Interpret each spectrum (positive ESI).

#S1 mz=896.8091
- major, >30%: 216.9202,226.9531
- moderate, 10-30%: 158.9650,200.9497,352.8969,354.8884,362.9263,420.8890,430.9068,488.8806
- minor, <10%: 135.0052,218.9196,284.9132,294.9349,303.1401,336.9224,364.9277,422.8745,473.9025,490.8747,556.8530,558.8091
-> Reads as salt cluster ion (C11H13N2O26Na10K2+). Estimated probability 0.59. Retention 10.0 min.

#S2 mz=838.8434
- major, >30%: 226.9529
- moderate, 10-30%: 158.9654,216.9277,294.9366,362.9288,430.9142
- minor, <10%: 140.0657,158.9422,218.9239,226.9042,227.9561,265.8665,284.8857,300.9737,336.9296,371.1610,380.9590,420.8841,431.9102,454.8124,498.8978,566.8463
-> Reads as salt cluster ion (C12H8O20F6Na11+). Estimated probability 0.89. Retention 9.7 min.

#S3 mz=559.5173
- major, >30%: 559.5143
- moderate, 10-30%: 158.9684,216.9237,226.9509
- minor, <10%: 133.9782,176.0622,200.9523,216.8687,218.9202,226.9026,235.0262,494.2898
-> Likely inorganic or metal-containing ion. Estimated probability 0.80. Retention 9.8 min.

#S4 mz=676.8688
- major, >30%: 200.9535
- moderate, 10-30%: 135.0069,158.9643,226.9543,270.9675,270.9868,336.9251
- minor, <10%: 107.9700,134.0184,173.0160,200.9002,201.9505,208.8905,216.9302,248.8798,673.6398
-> Likely inorganic or metal-containing ion. Estimated probability 0.80. Retention 10.0 min.

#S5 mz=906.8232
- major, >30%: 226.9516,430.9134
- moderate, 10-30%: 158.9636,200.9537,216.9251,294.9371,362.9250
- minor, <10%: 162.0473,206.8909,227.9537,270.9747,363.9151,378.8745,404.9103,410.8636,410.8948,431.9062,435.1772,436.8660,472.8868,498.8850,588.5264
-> Reads as salt cluster ion (C13H13O26Na14+). A better scan would help confirm this. Estimated probability 0.88. Retention 9.9 min.

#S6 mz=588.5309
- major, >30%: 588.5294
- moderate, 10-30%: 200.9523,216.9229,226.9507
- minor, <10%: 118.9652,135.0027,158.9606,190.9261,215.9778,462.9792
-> Likely inorganic or metal-containing ion. Estimated probability 0.80. Retention 9.9 min.

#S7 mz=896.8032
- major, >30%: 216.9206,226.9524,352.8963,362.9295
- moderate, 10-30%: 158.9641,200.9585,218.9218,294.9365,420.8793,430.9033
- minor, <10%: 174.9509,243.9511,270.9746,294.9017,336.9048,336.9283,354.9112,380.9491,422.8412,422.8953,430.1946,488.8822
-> Reads as salt cluster ion (C12H12O24ClNa14+). Estimated probability 0.66. Retention 10.0 min.

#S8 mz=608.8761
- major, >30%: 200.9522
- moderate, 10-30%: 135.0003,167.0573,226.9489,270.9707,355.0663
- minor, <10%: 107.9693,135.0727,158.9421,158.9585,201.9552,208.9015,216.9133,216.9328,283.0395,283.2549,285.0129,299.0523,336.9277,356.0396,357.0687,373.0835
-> Likely inorganic or metal-containing ion. A better scan would help confirm this. Estimated probability 0.78. Retention 10.0 min.

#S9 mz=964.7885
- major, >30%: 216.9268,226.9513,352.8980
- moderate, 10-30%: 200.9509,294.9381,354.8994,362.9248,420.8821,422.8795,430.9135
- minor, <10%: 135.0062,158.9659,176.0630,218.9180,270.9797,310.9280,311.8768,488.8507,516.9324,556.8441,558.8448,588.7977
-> Reads as salt cluster ion (C13H13O26ClNa15+). A better scan would help confirm this. Estimated probability 0.64. Retention 10.0 min.

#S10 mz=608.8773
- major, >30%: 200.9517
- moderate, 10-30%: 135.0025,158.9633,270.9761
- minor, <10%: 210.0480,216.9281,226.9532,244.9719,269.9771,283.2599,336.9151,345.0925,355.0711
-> Likely inorganic or metal-containing ion. Estimated probability 0.80. Retention 10.1 min.

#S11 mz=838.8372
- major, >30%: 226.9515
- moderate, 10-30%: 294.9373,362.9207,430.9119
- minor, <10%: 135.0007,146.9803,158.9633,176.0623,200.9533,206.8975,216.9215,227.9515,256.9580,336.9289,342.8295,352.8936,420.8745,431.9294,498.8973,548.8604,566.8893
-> Reads as salt cluster ion (C12H8O20F6Na11+). Estimated probability 0.89. Retention 9.8 min.

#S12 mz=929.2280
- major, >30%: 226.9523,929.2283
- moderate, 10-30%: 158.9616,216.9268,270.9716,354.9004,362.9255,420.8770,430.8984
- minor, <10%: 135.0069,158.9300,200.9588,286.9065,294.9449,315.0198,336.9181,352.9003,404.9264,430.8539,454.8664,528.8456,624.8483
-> Likely siloxane background ion. A better scan would help confirm this. Estimated probability 0.93. Retention 9.8 min.

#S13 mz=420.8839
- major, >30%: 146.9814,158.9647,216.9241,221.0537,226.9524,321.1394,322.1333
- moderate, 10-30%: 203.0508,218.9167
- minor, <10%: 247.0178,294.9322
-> Likely inorganic or metal-containing ion. Estimated probability 0.80. Retention 9.8 min.

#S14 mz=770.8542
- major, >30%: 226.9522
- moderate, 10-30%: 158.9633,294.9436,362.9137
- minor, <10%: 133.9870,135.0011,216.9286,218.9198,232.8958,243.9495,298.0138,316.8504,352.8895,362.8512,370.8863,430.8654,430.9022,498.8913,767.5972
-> Reads as salt cluster ion (C11H7O18F6Na10+). A better scan would help confirm this. Estimated probability 0.80. Retention 9.7 min.

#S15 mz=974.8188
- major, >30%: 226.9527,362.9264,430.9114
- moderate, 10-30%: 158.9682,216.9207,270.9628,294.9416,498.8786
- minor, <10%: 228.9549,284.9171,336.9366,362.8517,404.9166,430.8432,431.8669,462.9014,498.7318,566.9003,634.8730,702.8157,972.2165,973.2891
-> Best ion formula, uncertain: C63H108NO6+. A better scan would help confirm this. Some main peaks are unassigned, so the spectrum may be mixed. Retention 10.1 min.

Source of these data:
Source given for the study: animalia
MS platform: maXis
Preparation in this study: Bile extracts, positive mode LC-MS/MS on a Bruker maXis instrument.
Method: positive mode LC-MS/MS, maXis
Material: bile
Title: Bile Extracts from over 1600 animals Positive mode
Tags: Bile Acids, Animals, Bile Salts
